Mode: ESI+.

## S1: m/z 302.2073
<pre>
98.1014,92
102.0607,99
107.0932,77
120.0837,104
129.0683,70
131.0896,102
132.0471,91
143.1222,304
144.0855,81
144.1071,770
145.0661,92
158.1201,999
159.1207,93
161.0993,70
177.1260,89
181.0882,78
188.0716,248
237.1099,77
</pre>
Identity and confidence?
Tentative composition C14H28N3O4+. This scan alone may not settle the call. Much of the strong signal is not assigned to this ion. RT 2.2 min.

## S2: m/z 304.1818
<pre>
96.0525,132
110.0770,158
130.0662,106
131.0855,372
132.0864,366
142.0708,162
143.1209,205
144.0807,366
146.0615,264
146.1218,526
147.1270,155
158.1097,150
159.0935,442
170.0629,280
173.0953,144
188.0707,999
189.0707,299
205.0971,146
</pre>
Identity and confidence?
By mass alone: 131.0855 C10H11+, 130.0662 C9H8N+. RT 2.5 min.

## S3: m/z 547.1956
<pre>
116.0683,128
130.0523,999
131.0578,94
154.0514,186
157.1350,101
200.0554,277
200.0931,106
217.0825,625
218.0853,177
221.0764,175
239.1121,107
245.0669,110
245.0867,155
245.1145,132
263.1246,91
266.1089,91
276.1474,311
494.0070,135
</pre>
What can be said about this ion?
By mass alone: 157.1350 C8H17N2O+, 154.0514 C7H8NO3+. RT 2.4 min.

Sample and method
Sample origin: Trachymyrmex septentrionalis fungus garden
Acquired on: maXis
Study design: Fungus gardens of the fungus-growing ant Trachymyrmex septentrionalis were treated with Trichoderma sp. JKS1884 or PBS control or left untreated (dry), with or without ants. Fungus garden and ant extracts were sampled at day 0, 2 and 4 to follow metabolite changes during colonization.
Sample: material: fungus garden; extract: dichloromethane:methanol 2:1; time: day 2; treatment: Trichoderma sp. JKS1884
Dataset: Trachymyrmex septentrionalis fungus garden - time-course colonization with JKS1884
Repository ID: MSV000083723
